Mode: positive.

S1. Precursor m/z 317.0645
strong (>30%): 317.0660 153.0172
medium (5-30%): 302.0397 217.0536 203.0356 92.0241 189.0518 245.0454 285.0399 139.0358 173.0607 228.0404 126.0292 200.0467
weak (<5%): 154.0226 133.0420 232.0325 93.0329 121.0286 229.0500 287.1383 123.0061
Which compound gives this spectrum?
Ion formula C16H13O7+; adduct and structure open. tR 527 s.

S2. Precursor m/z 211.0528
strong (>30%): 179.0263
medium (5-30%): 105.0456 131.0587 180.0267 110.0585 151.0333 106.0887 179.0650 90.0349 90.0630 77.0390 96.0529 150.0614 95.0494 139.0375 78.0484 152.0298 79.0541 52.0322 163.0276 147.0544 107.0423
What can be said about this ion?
Ion C9H11N2O2S+, likely [M+H]+ of C9H10N2O2S; structure open. tR 529 s.

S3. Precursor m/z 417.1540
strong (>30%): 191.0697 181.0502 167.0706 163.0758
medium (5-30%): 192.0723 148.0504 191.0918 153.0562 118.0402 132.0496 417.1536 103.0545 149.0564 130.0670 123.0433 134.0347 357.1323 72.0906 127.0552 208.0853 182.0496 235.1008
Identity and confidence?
Tentative composition C22H25O8+. A better scan would help confirm this. tR 531 s.

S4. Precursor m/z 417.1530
strong (>30%): 191.0690 [C11H11O3+] 181.0491 [C9H9O4+] 167.0690 [C9H11O3+]
medium (5-30%): 131.0480 [C9H7O+] 95.0483 [C6H7O+] 417.1527 [C22H25O8+ (precursor)] 163.0750 [C10H11O2+] 148.0488 130.0394 263.0918 [C14H15O5+ (loss of C8H10O3)] 155.0596 307.0943 [C19H15O4+ (loss of C3H10O4)] 192.0739 163.1013 115.0539 [C9H7+] 117.0680 122.0345 204.0718 237.0678 170.9593 93.0322 133.0701
Identity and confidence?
Tentative composition C22H25O8+. Estimated probability 0.78. tR 531 s.

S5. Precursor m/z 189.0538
strong (>30%): 121.0277 [C7H5O2+ (loss of C4H4O)] 161.0592 [C10H9O2+ (loss of CO)] 189.0542 [C11H9O3+ (precursor)] 115.0534 [C9H7+ (loss of C2H2O3)] 89.0388 [C7H5+ (loss of C4H4O3)]
medium (5-30%): 143.0459 161.1310 171.0401 176.0439 91.0555 133.0632 162.0625 163.0780 66.0413 107.0501 115.0727 79.0537 63.0227 [C5H3+ (loss of C6H6O3)] 155.0598 65.0372 112.0791 122.0636
What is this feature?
Tentatively Plumbagin, CC1=CC(=O)c2c(O)cccc2C1=O or a related isomer (C11H8O3, [M+H]+). A better scan would help confirm this. Estimated probability 0.50. tR 538 s.
Possible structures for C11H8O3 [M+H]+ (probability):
- Plumbagin, CC1=CC(=O)c2c(O)cccc2C1=O (30%)
- Isoplumbagin, CC1=CC(=O)c2cccc(O)c2C1=O (6%)
- something else (64%)

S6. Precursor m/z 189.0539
strong (>30%): 121.0273 [C7H5O2+ (loss of C4H4O)] 189.0541 [C11H9O3+ (precursor)] 161.0604 115.0528
medium (5-30%): 89.0376 [C7H5+ (loss of C4H4O3)] 105.0693 [C8H9+ (loss of C3O3)] 133.0636 [C9H9O+ (loss of C2O2)] 102.0449 176.0461 [C10H8O3+•] 145.0644 [C10H9O+ (loss of CO2)] 65.0376 [C5H5+ (loss of C6H4O3)] 163.0767 122.0311 171.0487 91.0531 [C7H7+ (loss of C4H2O3)] 147.0437 [C9H7O2+ (loss of C2H2O)] 103.0548 [C8H7+ (loss of C3H2O3)] 116.0570 162.0624 173.0596 78.0437 71.0480
Identity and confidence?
Tentatively Plumbagin, CC1=CC(=O)c2c(O)cccc2C1=O or a related isomer (C11H8O3, [M+H]+). Estimated probability 0.53. tR 539 s.
Possible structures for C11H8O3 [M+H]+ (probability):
- Plumbagin, CC1=CC(=O)c2c(O)cccc2C1=O (32%)
- Isoplumbagin, CC1=CC(=O)c2cccc(O)c2C1=O (7%)
- something else (61%)

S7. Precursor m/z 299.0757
strong (>30%): 153.0174 [C7H5O4+ (loss of C6H10O4)]
medium (5-30%): 154.0237 79.0185 [C5H3O+] 125.0236 [C6H5O3+ (loss of C7H10O5)] 107.0091 237.0381 [C11H9O6+ (loss of C2H6O2)] 131.9653 95.0826 108.0171 109.1038 179.0331 [C9H7O4+ (loss of C4H8O4)] 152.9896 91.0539 [C7H7+] 154.0770 221.0538
weak (<5%): 181.0632 129.0575 146.1039 202.0843 143.0373
Identity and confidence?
Tentative composition C13H15O8+. Estimated probability 0.55. tR 547 s.

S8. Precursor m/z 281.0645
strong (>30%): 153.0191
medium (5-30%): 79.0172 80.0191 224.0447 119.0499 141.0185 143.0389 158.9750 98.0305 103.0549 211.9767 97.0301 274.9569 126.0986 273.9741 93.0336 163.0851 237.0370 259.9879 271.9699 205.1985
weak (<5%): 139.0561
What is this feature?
Ion formula C13H13O7+; adduct and structure open. A better scan would help confirm this. tR 548 s.

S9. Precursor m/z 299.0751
strong (>30%): 153.0180 [C7H5O4+ (loss of C6H10O4)]
medium (5-30%): 154.0211 79.0177 [C5H3O+] 143.0322 125.0239
weak (<5%): 97.0278 [C5H5O2+]
What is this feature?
Tentative composition C13H15O8+. A better scan would help confirm this. Estimated probability 0.82. tR 548 s.

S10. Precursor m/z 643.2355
strong (>30%): 167.0694 [C9H11O3+] 417.1523 [C22H25O8+]
medium (5-30%): 181.0479 [C9H9O4+] 191.0687 [C11H11O3+] 418.1582 182.0546 235.0943 152.0665 233.0813 145.0673 91.0510 263.0877 643.2319 [C33H39O13+ (precursor)] 205.0925 127.0641 173.0561 327.1214 [C19H19O5+] 205.0718 451.1425 [C18H27O13+ (loss of C15H12)] 168.0726 236.1010 217.0886
What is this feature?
Ion C33H39O13+, likely [M+H]+ of C33H38O13; structure open. A better scan would help confirm this. Estimated probability 0.76. tR 549 s.

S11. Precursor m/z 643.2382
strong (>30%): 167.0704 [C9H11O3+] 417.1532 [C22H25O8+] 181.0489 [C9H9O4+] 173.0590 [C11H9O2+]
medium (5-30%): 191.0680 418.1557 168.0744 537.2984 61.0281 [C2H5O2+] 205.0830 287.0971 [C9H19O10+] 356.1207 339.0612 323.0875 399.1440 [C22H23O7+] 86.0314 235.0717 248.0958 641.3052 218.1049 139.0446 205.1048
Which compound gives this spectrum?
Tentative composition C33H39O13+. A better scan would help confirm this. Estimated probability 0.83. tR 549 s.

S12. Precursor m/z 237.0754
strong (>30%): 205.0497 [C11H9O4+ (loss of CH4O)] 177.0539 [C10H9O3+ (loss of C2H4O2)] 137.0238 [C7H5O3+ (loss of C5H8O2)] 103.0543 [C8H7+ (loss of C4H6O5)]
medium (5-30%): 191.0700 [C11H11O3+ (loss of CH2O2)] 176.0478 55.0177 [C3H3O+ (loss of C9H10O4)] 206.0523 105.0466 147.0431 [C9H7O2+ (loss of C3H6O3)] 81.0322 127.0392 [C6H7O3+ (loss of C6H6O2)] 237.0760 [C12H13O5+ (precursor)] 53.0381 [C4H5+ (loss of C8H8O5)] 149.0603 104.0558 163.0362 131.0480 [C9H7O+ (loss of C3H6O4)] 109.0303 91.0157 146.0687 159.0460
Annotation?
Ion C12H13O5+, likely [M+H]+ of C12H12O5; structure open. Estimated probability 0.89. tR 552 s.

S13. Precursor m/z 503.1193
strong (>30%): 341.0638 [C18H13O7+ (loss of C6H10O5)] 279.0650 [C17H11O4+]
medium (5-30%): 503.1208 [C24H23O12+ (precursor)] 251.0687 [C16H11O3+] 97.0240 282.0557 295.0585 [C17H11O5+] 280.0907 301.0713 342.0737 [C18H14O7+•] 107.0862 340.1241 135.0446 [C8H7O2+] 175.0757 [C11H11O2+] 167.0731 384.1113 85.0312 324.0591 177.0326 487.2514 99.0440 [C5H7O2+] 269.0700
Annotation?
Tentative composition C24H23O12+. A better scan would help confirm this. Estimated probability 0.74. tR 552 s.
Possible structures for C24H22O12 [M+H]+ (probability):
- O=C(O)C1=CC2=C(OC3OC(CO)C(O)C(O)C3O)C(c3ccc(O)cc3)Oc3cc(O)cc(c32)O1 (10%)
- Cc1cc2c(OC3OC(CO)C(O)C(O)C3O)c(-c3cc(O)c(O)c(O)c3)oc3cc(=O)cc(o1)c32 (9%)
- something else (81%)

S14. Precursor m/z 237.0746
strong (>30%): 205.0484 [C11H9O4+ (loss of CH4O)] 177.0531 [C10H9O3+ (loss of C2H4O2)] 137.0225 [C7H5O3+ (loss of C5H8O2)] 81.0331 [C5H5O+ (loss of C7H8O4)]
medium (5-30%): 163.0383 [C9H7O3+ (loss of C3H6O2)] 105.0446 77.0377 [C6H5+ (loss of C6H8O5)] 131.0484 [C9H7O+ (loss of C3H6O4)] 91.0547 [C7H7+ (loss of C5H6O5)] 103.0529 205.0984 191.0719 115.0541 [C9H7+ (loss of C3H6O5)] 138.0268 207.0576 77.0479 159.0408 206.0514 149.0616 147.0427 [C9H7O2+ (loss of C3H6O3)] 102.0464 176.0470
Identity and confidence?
Ion C12H13O5+, likely [M+H]+ of C12H12O5; structure open. Estimated probability 0.89. tR 552 s.

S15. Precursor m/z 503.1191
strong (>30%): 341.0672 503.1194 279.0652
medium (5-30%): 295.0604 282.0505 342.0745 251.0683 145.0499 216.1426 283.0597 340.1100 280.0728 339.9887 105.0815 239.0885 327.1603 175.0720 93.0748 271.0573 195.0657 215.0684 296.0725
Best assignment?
Tentative composition C24H23O12+. A better scan would help confirm this. tR 552 s.

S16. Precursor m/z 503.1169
strong (>30%): 341.0656 [C18H13O7+ (loss of C6H10O5)]
medium (5-30%): 279.0649 [C17H11O4+] 503.1181 [C24H23O12+ (precursor)] 251.0709 280.0619 342.0649 282.0527 [C16H10O5+•] 343.0772 103.0200 73.0302 239.0741 325.0677 333.1322 269.0979 225.0592 [C7H13O8+] 251.1236 110.0386 153.0774 331.1137 165.0888 216.0389 109.0983
Best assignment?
Tentative composition C24H23O12+. A better scan would help confirm this. Estimated probability 0.74. tR 553 s.
Possible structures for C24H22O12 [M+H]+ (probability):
- O=C(O)C1=CC2=C(OC3OC(CO)C(O)C(O)C3O)C(c3ccc(O)cc3)Oc3cc(O)cc(c32)O1 (10%)
- Cc1cc2c(OC3OC(CO)C(O)C(O)C3O)c(-c3cc(O)c(O)c(O)c3)oc3cc(=O)cc(o1)c32 (9%)
- something else (81%)

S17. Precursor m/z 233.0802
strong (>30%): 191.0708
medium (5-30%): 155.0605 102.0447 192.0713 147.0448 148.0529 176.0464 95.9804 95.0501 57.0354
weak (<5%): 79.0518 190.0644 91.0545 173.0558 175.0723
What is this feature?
Ion formula C13H13O4+; adduct and structure open. A better scan would help confirm this. tR 554 s.

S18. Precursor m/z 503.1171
strong (>30%): 341.0653 [C18H13O7+ (loss of C6H10O5)]
medium (5-30%): 279.0661 503.1139 [C24H23O12+ (precursor)] 251.0703 [C16H11O3+] 342.0692 282.0533 269.0796 [C16H13O4+] 297.0778 340.1201 323.0501 283.0592
weak (<5%): 252.0707 280.0685 233.0704 281.0723
Identity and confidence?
Tentative composition C24H23O12+. A better scan would help confirm this. Estimated probability 0.74. tR 554 s.
Possible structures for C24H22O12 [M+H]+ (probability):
- O=C(O)C1=CC2=C(OC3OC(CO)C(O)C(O)C3O)C(c3ccc(O)cc3)Oc3cc(O)cc(c32)O1 (10%)
- Cc1cc2c(OC3OC(CO)C(O)C(O)C3O)c(-c3cc(O)c(O)c(O)c3)oc3cc(=O)cc(o1)c32 (9%)
- something else (81%)

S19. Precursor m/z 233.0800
strong (>30%): 191.0706 [C11H11O3+ (loss of C2H2O)] 102.0440 192.0740
medium (5-30%): 176.0434 147.0439 [C9H7O2+ (loss of C4H6O2)] 173.0590 [C11H9O2+ (loss of C2H4O2)] 130.0435 107.0498 149.0588 [C9H9O2+ (loss of C4H4O2)] 126.0470 115.0650 163.0739 [C10H11O2+ (loss of C3H2O2)] 83.0125 [C4H3O2+ (loss of C9H10O2)] 148.0530 121.0682 127.0535 [C10H7+ (loss of C3H6O4)] 91.0535 [C7H7+ (loss of C6H6O4)] 199.1024
weak (<5%): 131.0533 55.0276 103.0706 119.0468
Annotation?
Ion C13H13O4+, likely [M+H]+ of C13H12O4; structure open. A better scan would help confirm this. Estimated probability 0.89. tR 555 s.

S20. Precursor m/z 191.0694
strong (>30%): 176.0474 191.0694 [C11H11O3+ (precursor)] 145.0647 [C10H9O+ (loss of CH2O2)]
medium (5-30%): 102.0467 [C8H6+•] 163.0755 [C10H11O2+ (loss of CO)] 115.0536 [C9H7+ (loss of C2H4O3)] 91.0538 [C7H7+ (loss of C4H4O3)] 177.0492 147.0435 [C9H7O2+ (loss of C2H4O)] 173.0585 [C11H9O2+ (loss of H2O)] 107.0512 105.0444 148.0509 [C9H8O2+•] 121.0283 [C7H5O2+ (loss of C4H6O)] 130.0414 155.0603 77.0380 [C6H5+ (loss of C5H6O3)] 122.0314 127.0527 90.0420 147.0813 103.0508
Best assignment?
Ion C11H11O3+, likely [M+H]+ of C11H10O3; structure open. Estimated probability 0.96. tR 557 s.

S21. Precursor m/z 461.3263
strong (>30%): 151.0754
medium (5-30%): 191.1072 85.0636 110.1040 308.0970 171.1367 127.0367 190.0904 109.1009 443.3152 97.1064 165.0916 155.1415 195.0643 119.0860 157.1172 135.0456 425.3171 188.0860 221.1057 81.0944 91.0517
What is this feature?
Fragments with one fitting formula: 151.0754 C9H11O2+, 109.1009 C8H13+. tR 559 s.

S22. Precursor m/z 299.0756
strong (>30%): 153.0183 [C7H5O4+ (loss of C6H10O4)]
medium (5-30%): 79.0174 [C5H3O+] 128.0605 107.0103 159.1162 177.0911 [C11H13O2+ (loss of C2H2O6)] 201.1665 129.0716
weak (<5%): 93.9641 107.0266 107.0849 [C8H11+ (loss of C5H4O8)] 109.0989 187.1729 115.0571 155.0246 257.1939 77.0418 119.0858 [C9H11+ (loss of C4H4O8)] 69.0713
Which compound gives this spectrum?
Ion C13H15O8+, likely [M+H]+ of C13H14O8; structure open. A better scan would help confirm this. Estimated probability 0.74. tR 561 s.

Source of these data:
Species: Nepenthes x ventrata
Instrument: Bruker Daltonics maXis series
Material: leaf blade
Time: 72 h
Treatment: fed Drosophila melanogaster
Extract: polar (methanol buffer)
Method: concentrated injection, positive mode
Project: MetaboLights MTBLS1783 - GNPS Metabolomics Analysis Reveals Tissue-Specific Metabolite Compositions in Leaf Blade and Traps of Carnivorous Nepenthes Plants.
